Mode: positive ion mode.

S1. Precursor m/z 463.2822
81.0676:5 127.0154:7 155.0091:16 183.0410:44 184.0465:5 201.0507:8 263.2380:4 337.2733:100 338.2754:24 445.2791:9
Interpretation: Tentatively CCCCCC=CCC=CCCCCCCCC(=O)OCC(O)COP(=O)(O)OCC or a related isomer (C23H43O7P, [M+H]+). Likely class: Glycerophospholipids. Confidence 0.52. RT = 8.2 min.
Ranked candidates for C23H43O7P [M+H]+: CCCCCC=CCC=CCCCCCCCC(=O)OCC(O)COP(=O)(O)OCC: 0.41 | CCCCCC=CCC=CCCCCCCCC(=O)OC(CO)COP(=O)(O)OCC (in silico): 0.05 | other: 0.54

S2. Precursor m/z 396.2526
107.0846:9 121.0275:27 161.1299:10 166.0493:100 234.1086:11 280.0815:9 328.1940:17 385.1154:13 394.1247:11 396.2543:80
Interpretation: Tentative composition C25H34NO3+. This scan alone may not settle the call. Confidence 0.88. RT = 8.4 min

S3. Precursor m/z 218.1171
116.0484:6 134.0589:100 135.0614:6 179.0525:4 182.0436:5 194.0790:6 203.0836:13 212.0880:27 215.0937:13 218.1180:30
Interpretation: Tentative composition C13H16NO2+. This scan alone may not settle the call. Confidence 0.71. RT = 8.6 min

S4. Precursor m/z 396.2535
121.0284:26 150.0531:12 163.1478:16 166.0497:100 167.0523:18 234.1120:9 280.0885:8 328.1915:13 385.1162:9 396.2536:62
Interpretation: Losses from the precursor: C5H8 to 328.1915. Peaks explained: 328.1915 C20H26NO3+, 234.1120 C13H16NO3+, 166.0497 C8H8NO3+, 163.1478 C12H19+, 150.0531 C8H8NO2+, 121.0284 C7H5O2+. Tentative composition C25H34NO3+. Confidence 0.89. RT = 8.4 min

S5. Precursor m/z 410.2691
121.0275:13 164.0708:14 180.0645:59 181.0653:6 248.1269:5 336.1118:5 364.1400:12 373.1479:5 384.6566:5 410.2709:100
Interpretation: Formula candidates: C26H36NO3+ (47% of fragment height). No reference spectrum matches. RT = 8.4 min

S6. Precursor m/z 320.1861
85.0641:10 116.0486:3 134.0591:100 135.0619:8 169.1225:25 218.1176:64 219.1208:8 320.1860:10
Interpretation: Peaks explained: 218.1176 C13H16NO2+, 169.1225 C10H17O2+, 134.0591 C8H8NO+, 85.0641 C5H9O+. Tentative composition C18H26NO4+. Confidence 0.68. RT = 8.5 min

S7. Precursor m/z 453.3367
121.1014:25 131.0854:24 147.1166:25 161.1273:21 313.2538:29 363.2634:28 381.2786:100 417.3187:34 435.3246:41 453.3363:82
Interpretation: Losses from the precursor: H2O to 435.3246. Assigned ions: 435.3246 C30H43O2+, 381.2786 C26H37O2+. Tentative composition C30H45O3+. Confidence 0.89. RT = 8.7 min.
Ranked candidates for C30H44O3 [M+H]+: Ochraceolide A, C=C1C(=O)OC2CC3(C)CCC4(C)C(CCC5C6(C)CCC(=O)C(C)(C)C6CCC54C)C3C12: 0.10 | other: 0.90

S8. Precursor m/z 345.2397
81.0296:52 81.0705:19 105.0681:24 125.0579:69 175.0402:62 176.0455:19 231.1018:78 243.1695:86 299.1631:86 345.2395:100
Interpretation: The ion is C20H34NaO3+. This scan alone may not settle the call. RT = 8.1 min

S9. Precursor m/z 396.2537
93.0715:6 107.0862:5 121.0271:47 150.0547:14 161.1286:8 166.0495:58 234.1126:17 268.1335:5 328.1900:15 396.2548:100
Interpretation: Losses from the precursor: C5H8 to 328.1900. Peaks explained: 328.1900 C20H26NO3+, 234.1126 C13H16NO3+, 166.0495 C8H8NO3+, 121.0271 C7H5O2+. Tentative composition C25H34NO3+. Confidence 0.89. RT = 8.3 min

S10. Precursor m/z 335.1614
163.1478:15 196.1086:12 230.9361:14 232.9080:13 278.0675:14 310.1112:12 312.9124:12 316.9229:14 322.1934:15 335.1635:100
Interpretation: The ion is C20H24NaO3+. This ion alone may not settle the call. RT = 8.6 min

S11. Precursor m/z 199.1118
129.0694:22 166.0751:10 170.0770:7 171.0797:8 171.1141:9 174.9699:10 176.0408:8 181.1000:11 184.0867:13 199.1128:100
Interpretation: Losses from the precursor: H2O to 181.1000, C2H4 to 171.0797. Formula candidates: C14H15O+ (36% of fragment height). If C14H15O+: fragment formulas: 181.1000 C14H13+, 129.0694 C10H9+. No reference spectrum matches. RT = 8.7 min

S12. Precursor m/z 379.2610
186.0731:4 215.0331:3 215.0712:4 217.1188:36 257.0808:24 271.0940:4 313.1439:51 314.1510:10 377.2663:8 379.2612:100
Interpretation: Tentative composition C24H36NaO2+. This ion alone may not settle the call. RT = 8.7 min

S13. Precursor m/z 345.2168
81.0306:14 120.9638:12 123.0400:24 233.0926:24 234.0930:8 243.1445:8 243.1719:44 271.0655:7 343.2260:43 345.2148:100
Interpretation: The ion is C16H35NaO4P+. This scan alone may not settle the call. RT = 7.8 min

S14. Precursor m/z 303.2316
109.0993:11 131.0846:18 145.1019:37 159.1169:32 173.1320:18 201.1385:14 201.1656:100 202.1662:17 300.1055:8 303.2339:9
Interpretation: Likely formula C20H30O2 ([M+H]+, ion C20H31O2+). RT = 7.9 min

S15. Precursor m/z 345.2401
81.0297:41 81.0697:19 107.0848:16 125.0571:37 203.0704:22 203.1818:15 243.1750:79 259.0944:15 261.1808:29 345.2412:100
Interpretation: Likely formula C20H34O3 ([M+Na]+, ion C20H34NaO3+). Confidence 0.77. RT = 8.1 min

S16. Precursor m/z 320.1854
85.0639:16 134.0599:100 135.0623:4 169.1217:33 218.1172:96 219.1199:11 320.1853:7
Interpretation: Main product ions: 218.1172 C13H16NO2+, 134.0599 C8H8NO+. Tentative composition C18H26NO4+. Confidence 0.68. RT = 8.6 min

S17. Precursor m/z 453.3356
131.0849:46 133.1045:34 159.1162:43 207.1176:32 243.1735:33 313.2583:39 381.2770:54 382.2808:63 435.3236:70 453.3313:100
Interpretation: Losses from the precursor: H2O to 435.3236. Fragment formulas: 435.3236 C30H43O2+, 381.2770 C26H37O2+, 159.1162 C12H15+, 131.0849 C10H11+. The ion is C30H45O3+. RT = 8.7 min

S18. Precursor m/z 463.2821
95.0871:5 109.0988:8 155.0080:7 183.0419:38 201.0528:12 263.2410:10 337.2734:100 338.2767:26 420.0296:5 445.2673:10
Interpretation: Assigned ions: 445.2673 C23H42O6P+, 337.2734 C21H37O3+. [M+H]+ of C23H43O7P; probably CCCCCC=CCC=CCCCCCCCC(=O)OCC(O)COP(=O)(O)OCC or a near isomer. Likely class: Glycerophospholipids. Confidence 0.73. RT = 8.3 min.
Ranked candidates for C23H43O7P [M+H]+: CCCCCC=CCC=CCCCCCCCC(=O)OCC(O)COP(=O)(O)OCC: 0.73 | other: 0.27

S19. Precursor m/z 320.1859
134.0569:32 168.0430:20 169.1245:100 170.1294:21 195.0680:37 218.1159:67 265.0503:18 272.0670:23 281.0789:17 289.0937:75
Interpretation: Tentative composition C18H26NO4+. This scan alone may not settle the call. Much of the strong signal is not assigned to this ion. RT = 8.4 min

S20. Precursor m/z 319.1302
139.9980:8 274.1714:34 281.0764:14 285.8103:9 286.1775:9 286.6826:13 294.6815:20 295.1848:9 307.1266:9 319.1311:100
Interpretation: The ion is C19H20NaO3+. This ion alone may not settle the call. RT = 7.9 min

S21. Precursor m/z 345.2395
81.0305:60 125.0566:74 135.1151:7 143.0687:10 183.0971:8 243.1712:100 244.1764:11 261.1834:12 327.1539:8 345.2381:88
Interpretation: Main product ions: 183.0971 C8H16NaO3+, 143.0687 C7H11O3+, 125.0566 C5H10NaO2+, 81.0305 C3H6NaO+. Likely formula C20H34O3 ([M+Na]+, ion C20H34NaO3+). Confidence 0.83. RT = 8.0 min.
Ranked candidates for C20H34O3 [M+Na]+: CC(C)CC(=O)OC1CC2(C)OC(C)(C)C1CC1C(C)CCC12: 0.11 | CC1=CCC2(C)CCC(O)(C(C)C)C2C(OC(=O)CC(C)C)C1: 0.05 | CCC(C)C(=O)OC(C)(C)C12CC3CC(C1)C(C(C)(C)O)(C3)C2: 0.04 | other: 0.80

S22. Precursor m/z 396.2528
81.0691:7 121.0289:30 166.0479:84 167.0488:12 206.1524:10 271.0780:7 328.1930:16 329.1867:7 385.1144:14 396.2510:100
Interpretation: Tentative composition C25H34NO3+. This scan alone may not settle the call. Confidence 0.88. RT = 8.4 min

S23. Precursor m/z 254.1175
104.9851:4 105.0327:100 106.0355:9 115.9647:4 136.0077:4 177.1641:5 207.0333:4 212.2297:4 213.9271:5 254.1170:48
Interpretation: Tentative composition C16H16NO2+. Confidence 0.61. RT = 8.5 min

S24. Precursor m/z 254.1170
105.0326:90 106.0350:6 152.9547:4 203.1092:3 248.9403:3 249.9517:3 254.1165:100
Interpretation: Tentative composition C16H16NO2+. This scan alone may not settle the call. Confidence 0.75. RT = 8.5 min

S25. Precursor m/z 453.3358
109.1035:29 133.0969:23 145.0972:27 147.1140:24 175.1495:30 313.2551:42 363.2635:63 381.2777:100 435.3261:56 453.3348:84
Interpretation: Losses from the precursor: H2O to 435.3261. Fragments: 435.3261 C30H43O2+, 381.2777 C26H37O2+, 363.2635 C26H35O+. The ion is C30H45O3+. RT = 8.8 min

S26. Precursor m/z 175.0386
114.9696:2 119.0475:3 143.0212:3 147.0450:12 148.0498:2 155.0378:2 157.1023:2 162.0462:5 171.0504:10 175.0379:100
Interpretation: The ion is C10H7O3+. This scan alone may not settle the call. RT = 8.2 min

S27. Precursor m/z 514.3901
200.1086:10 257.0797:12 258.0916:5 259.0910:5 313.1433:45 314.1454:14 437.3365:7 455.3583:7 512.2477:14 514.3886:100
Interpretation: Tentative composition C32H52NO4+. This scan alone may not settle the call. RT = 8.3 min

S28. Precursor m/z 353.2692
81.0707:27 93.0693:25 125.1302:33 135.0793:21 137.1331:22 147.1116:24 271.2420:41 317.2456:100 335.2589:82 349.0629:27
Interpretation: Losses from the precursor: H2O to 335.2589, 2 H2O to 317.2456. Fragments: 335.2589 C21H35O3+, 317.2456 C21H33O2+. Tentative composition C21H37O4+. Much of the strong signal is not assigned to this ion. RT = 8.7 min

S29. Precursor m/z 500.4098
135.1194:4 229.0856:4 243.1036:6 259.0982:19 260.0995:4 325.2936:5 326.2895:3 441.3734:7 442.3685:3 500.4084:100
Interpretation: No confident formula. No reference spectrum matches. RT = 8.6 min

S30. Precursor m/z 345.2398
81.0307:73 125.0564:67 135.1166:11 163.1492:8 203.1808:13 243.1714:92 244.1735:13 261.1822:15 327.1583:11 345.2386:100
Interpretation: Main product ions: 135.1166 C10H15+, 125.0564 C5H10NaO2+, 81.0307 C3H6NaO+. Likely formula C20H34O3 ([M+Na]+, ion C20H34NaO3+). Confidence 0.84. RT = 8.0 min.
Ranked candidates for C20H34O3 [M+Na]+: CC(C)CC(=O)OC1CC2(C)OC(C)(C)C1CC1C(C)CCC12: 0.11 | CC1=CCC2(C)CCC(O)(C(C)C)C2C(OC(=O)CC(C)C)C1: 0.05 | CCC(C)C(=O)OC(C)(C)C12CC3CC(C1)C(C(C)(C)O)(C3)C2: 0.04 | other: 0.80

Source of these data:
Organism or sample type: Citrus sinensis
Acquired on: maXis 4G
Preparation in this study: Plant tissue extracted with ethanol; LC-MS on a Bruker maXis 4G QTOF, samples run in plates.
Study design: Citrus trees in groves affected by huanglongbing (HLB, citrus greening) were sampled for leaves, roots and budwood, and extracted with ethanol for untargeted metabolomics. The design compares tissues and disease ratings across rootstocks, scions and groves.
Run details: material: Roots; health: Sick; hlb disease rating: 5; genotype: rootstock: Swingle; strain: Valencia
Title: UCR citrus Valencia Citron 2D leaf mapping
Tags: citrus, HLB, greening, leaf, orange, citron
